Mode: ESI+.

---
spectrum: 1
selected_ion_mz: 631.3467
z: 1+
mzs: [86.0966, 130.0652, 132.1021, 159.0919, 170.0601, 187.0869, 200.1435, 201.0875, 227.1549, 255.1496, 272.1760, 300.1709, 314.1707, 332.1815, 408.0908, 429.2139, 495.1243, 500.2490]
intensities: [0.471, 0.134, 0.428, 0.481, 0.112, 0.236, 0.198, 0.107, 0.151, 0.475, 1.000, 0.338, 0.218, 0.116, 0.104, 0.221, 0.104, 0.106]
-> C31H47N6O8+; most likely C31H46N6O8 as [M+H]+. No structure assigned. Class: Polypeptides. Retention time: 5.3 min.
Peaks:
- 500.2490: C25H34N5O6+
- 429.2139: C22H29N4O5+
- 332.1815: C14H26N3O6+
- 314.1707: C14H24N3O5+
- 300.1709: C17H22N3O2+
- 272.1760: C16H22N3O+
- 255.1496: C16H19N2O+
- 227.1549: C15H19N2+
- 200.1435: C14H18N+
- 187.0869: C11H11N2O+
- 170.0601: C11H8NO+
- 159.0919: C10H11N2+
- 132.1021: C6H14NO2+
- 130.0652: C9H8N+
- 86.0966: C5H12N+

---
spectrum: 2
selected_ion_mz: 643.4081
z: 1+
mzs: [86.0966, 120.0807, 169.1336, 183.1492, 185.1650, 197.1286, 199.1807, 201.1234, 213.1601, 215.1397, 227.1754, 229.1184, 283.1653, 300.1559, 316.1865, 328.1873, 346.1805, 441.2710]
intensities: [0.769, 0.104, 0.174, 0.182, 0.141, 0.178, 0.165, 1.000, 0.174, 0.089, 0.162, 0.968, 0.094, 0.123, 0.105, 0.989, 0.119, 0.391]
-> By mass alone: 120.0807 C8H10N+, 86.0966 C5H12N+. No confident formula. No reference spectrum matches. Retention time: 5.3 min.

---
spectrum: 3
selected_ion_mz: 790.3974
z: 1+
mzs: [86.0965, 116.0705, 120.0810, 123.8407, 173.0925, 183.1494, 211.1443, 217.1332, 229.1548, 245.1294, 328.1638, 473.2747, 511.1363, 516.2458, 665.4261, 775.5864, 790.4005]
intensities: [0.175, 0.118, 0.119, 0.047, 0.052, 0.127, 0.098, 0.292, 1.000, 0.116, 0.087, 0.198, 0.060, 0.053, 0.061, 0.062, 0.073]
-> By mass alone: 120.0810 C8H10N+, 116.0705 C5H10NO2+, 86.0965 C5H12N+. No confident formula. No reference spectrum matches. Retention time: 5.3 min.

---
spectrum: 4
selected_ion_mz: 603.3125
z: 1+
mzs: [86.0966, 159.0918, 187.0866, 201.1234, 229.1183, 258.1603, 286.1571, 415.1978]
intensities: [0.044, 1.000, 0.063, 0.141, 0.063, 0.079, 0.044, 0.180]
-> Tentative composition C29H43N6O8+. Retention time: 5.4 min.
Peaks:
- 415.1978: C21H27N4O5+
- 258.1603: C15H20N3O+
- 229.1183: C10H17N2O4+
- 201.1234: C9H17N2O3+
- 187.0866: C11H11N2O+
- 159.0918: C10H11N2+
- 86.0966: C5H12N+

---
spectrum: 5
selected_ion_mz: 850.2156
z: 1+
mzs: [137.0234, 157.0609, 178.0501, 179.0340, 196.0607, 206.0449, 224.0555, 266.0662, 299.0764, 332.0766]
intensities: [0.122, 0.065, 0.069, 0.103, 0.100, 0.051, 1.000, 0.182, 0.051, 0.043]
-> Tentatively O=C(NC(COC(=O)C(COC(=O)C(CO)NC(=O)c1cccc(O)c1O)NC(=O)c1cccc(O)c1O)C(=O)O)c1cc(C2OC(CO)C(O)C(O)C2O)cc(O)c1O or a related isomer (C36H39N3O21, [M+H]+). Retention time: 5.4 min.
Peaks:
- 332.0766: C16H14NO7+
- 299.0764: C13H15O8+
- 266.0662: C12H12NO6+
- 224.0555: C10H10NO5+
- 206.0449: C10H8NO4+
- 196.0607: C9H10NO4+
- 179.0340: C9H7O4+
- 178.0501: C9H8NO3+
- 157.0609: C6H9N2O3+
- 137.0234: C7H5O3+
Chance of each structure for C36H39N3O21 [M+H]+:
- 18% O=C(NC(COC(=O)C(COC(=O)C(CO)NC(=O)c1cccc(O)c1O)NC(=O)c1cccc(O)c1O)C(=O)O)c1cc(C2OC(CO)C(O)C(O)C2O)cc(O)c1O
- 82% not listed

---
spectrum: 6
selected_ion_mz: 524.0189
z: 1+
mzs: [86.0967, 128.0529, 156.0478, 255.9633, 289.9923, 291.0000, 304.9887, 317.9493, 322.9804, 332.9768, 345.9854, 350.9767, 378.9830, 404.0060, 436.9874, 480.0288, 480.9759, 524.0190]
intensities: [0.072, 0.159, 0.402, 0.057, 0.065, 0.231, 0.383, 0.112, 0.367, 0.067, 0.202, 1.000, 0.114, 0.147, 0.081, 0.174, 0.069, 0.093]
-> Precursor loses CO2 to 480.0288. By mass alone: 86.0967 C5H12N+. No confident formula. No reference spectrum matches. Retention time: 5.4 min.

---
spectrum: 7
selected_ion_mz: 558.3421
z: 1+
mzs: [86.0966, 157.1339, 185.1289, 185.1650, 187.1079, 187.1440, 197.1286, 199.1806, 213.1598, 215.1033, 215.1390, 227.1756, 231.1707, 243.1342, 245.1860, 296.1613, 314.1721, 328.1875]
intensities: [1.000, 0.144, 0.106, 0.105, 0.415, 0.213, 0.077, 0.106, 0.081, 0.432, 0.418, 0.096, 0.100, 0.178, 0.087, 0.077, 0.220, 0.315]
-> By mass alone: 157.1339 C8H17N2O+, 86.0966 C5H12N+. No confident formula. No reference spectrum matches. Retention time: 5.4 min.

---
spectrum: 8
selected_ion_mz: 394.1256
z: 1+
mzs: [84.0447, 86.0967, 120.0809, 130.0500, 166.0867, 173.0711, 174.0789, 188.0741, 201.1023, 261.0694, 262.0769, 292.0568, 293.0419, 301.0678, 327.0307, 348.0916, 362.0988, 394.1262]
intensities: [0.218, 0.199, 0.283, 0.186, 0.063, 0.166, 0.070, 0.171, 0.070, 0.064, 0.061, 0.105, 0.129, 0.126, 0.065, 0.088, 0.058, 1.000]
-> Precursor loses CH4O to 362.0988. By mass alone: 130.0500 C5H8NO3+, 120.0809 C8H10N+, 86.0967 C5H12N+, 84.0447 C4H6NO+. No confident formula. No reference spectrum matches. Retention time: 5.4 min.

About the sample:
Species: Escherichia coli
Mass spectrometer: Q Exactive
Sample: material: culture extract; strain: Nissle; method: chelomics; treatment: domoic acid
Title: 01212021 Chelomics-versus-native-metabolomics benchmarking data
